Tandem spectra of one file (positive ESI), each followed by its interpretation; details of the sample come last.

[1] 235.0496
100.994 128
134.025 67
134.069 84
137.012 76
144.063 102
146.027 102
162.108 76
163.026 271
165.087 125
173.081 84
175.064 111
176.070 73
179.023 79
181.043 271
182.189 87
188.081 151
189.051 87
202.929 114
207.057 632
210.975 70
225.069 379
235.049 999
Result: Likely metal adduct ion. A better scan would help confirm this. Estimated probability 0.84. Elutes at 0.5 min.

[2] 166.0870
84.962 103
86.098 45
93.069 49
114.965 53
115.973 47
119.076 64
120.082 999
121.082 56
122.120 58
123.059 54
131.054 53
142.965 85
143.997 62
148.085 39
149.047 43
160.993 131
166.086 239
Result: Best ion formula, uncertain: C9H12NO2+. A better scan would help confirm this. Elutes at 0.6 min.

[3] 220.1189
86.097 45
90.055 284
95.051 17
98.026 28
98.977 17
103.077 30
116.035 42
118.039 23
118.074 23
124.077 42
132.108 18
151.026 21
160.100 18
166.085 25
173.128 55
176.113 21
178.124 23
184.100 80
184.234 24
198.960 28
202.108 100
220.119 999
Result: Tentatively pantothenic acid, CC(C)(CO)C(O)C(=O)NCCC(=O)O (C9H17NO5, [M+H]+). A better scan would help confirm this. Estimated probability 0.53. Elutes at 0.8 min.
Peak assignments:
m/z 220.119 precursor
m/z 202.108 C9H16NO4+ loss of H2O
m/z 166.085 C9H12NO2+ loss of 3 H2O
m/z 116.035 C4H6NO3+
m/z 90.055 C3H8NO2+
m/z 86.097 C5H12N+
Candidates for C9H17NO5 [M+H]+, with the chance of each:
0.53 pantothenic acid, CC(C)(CO)C(O)C(=O)NCCC(=O)O
0.47 other

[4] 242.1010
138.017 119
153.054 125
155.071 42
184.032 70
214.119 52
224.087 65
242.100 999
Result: Best ion formula, uncertain: C9H17NNaO5+. This ion alone may not settle the call. Elutes at 0.9 min.

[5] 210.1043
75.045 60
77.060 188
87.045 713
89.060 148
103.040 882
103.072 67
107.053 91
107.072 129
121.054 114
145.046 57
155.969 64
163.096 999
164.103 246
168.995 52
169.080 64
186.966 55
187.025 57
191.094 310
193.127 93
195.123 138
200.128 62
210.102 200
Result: Unassigned. Elutes at 0.9 min.

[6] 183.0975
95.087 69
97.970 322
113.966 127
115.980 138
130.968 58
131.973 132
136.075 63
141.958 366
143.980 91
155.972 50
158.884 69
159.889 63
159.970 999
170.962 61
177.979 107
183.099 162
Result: Likely inorganic or metal-containing ion. Estimated probability 0.80. Elutes at 1.4 min.

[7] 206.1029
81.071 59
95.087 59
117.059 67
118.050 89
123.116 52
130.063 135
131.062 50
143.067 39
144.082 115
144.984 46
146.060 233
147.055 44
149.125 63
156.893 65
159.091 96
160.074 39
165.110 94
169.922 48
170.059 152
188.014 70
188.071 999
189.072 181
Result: Low-mass fragments fit 159.091 C10H11N2+, 118.050 C4H8NO3+. Elutes at 1.5 min.

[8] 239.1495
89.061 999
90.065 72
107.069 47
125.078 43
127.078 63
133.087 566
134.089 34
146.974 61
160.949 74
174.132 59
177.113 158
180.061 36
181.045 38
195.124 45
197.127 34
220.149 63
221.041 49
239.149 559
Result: Composition C10H23O6+; not identified further. A better scan would help confirm this. Elutes at 1.8 min.

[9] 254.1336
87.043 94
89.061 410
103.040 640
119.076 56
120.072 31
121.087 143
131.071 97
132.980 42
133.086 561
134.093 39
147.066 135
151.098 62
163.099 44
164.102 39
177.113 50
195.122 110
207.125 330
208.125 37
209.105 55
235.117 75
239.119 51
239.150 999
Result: Low-mass fragments fit 103.040 C4H7O3+, 87.043 C4H7O2+. Elutes at 1.8 min.

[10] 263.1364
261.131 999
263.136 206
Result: Best ion formula, uncertain: C12H20N2NaO3+. This ion alone may not settle the call. Elutes at 1.8 min.

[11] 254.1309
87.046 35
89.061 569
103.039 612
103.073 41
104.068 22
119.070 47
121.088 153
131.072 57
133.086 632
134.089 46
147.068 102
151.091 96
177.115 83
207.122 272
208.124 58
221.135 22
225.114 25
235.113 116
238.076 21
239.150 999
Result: No annotation. Elutes at 1.8 min.

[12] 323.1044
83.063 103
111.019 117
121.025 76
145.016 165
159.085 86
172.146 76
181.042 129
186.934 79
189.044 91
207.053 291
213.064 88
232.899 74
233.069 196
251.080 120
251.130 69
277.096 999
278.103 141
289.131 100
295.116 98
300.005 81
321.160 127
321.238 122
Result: Ion C18H15N2O4+, likely [M+H]+ of C18H14N2O4; structure open. A better scan would help confirm this. Estimated probability 0.72. Elutes at 1.9 min.
Peak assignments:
m/z 278.103 C17H14N2O2+•
m/z 277.096 C17H13N2O2+ loss of CH2O2
m/z 251.080 C15H11N2O2+ loss of C3H4O2
m/z 233.069 C15H9N2O+ loss of C3H6O3
m/z 207.053 C10H9NO4+•
m/z 121.025 C2H5N2O4+
m/z 111.019 C4H3N2O2+

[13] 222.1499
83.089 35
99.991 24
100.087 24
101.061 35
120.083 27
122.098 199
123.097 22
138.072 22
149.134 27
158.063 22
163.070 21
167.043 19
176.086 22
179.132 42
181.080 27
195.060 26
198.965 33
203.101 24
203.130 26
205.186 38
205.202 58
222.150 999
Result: Best ion formula, uncertain: C13H20NO2+. A better scan would help confirm this. Elutes at 2.0 min.

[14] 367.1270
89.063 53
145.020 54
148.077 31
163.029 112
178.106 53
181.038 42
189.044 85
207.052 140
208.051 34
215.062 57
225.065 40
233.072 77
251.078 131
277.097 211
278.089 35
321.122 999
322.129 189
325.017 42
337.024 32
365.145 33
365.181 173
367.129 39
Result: Ion C20H19N2O5+, likely [M+H]+ of C20H18N2O5; structure open. A better scan would help confirm this. Estimated probability 0.74. Elutes at 2.1 min.
Peak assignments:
m/z 367.129 precursor
m/z 322.129 C19H18N2O3+•
m/z 321.122 C19H17N2O3+ loss of CH2O2
m/z 277.097 C17H13N2O2+ loss of C3H6O3
m/z 251.078 C12H13NO5+•
m/z 207.052 C10H9NO4+•

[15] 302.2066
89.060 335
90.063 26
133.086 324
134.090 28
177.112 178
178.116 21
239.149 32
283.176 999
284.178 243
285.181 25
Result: Likely magnesium adduct ion: MgC16H31O2Na+. Estimated probability 0.53. Elutes at 2.2 min.

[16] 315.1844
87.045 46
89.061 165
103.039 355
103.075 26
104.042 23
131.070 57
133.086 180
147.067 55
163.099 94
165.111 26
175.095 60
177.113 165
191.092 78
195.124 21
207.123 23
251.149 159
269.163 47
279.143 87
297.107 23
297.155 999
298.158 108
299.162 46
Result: Likely magnesium adduct ion: MgC15H31O3S+. Estimated probability 0.50. Elutes at 2.2 min.

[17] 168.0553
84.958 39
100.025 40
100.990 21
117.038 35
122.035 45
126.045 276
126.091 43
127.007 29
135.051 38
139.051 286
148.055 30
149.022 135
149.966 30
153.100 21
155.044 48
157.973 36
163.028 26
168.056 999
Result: Losses from the precursor: C2H2O to 126.045. Elutes at 2.2 min.

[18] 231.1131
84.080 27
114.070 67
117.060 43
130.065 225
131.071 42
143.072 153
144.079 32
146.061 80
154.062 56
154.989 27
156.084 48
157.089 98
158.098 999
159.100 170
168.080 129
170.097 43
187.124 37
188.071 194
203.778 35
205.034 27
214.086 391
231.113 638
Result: [M+H]+ of C13H14N2O2, probably Tetrahydroharman-3-carboxylic acid, CC1NC(C(=O)O)Cc2c1[nH]c1ccccc21. Elutes at 2.2 min.

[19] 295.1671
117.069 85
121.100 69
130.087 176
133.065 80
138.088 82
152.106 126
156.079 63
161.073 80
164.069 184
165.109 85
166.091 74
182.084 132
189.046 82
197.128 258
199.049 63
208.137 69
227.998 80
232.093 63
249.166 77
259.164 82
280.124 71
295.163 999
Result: Best ion formula, uncertain: C15H23N2O4+. A better scan would help confirm this. Elutes at 2.3 min.

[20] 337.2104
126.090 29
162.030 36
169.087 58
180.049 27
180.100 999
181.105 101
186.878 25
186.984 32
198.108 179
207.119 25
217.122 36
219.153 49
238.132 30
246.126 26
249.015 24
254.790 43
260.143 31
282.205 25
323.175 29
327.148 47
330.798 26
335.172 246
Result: Composition C16H30N2NaO4+; not identified further. A better scan would help confirm this. Estimated probability 0.91. Elutes at 2.3 min.
Peak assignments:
m/z 180.100 C8H15NNaO2+

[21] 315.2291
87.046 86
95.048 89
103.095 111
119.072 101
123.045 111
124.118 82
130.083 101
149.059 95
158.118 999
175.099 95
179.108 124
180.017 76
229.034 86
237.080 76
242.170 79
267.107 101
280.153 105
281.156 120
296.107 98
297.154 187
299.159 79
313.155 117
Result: Best ion formula, uncertain: C16H31N2O4+. A better scan would help confirm this. Elutes at 2.3 min.

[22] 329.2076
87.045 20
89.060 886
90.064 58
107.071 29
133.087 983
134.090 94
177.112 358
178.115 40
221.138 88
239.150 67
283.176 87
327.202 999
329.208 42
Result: Low-mass fragments fit 89.060 C4H9O2+. Commonly read as 89.060 (polyethylene glycol unit), though other structures fit. Elutes at 2.4 min.

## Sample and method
Species: Homo sapiens
Acquired on: maXis
Study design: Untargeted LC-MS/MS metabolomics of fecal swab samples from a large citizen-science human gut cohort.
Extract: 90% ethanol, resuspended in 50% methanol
Clinical group: unhealthy (not otherwise specified)
Material: feces
Project: AmericanGut3K dataset
Tags: Fecal
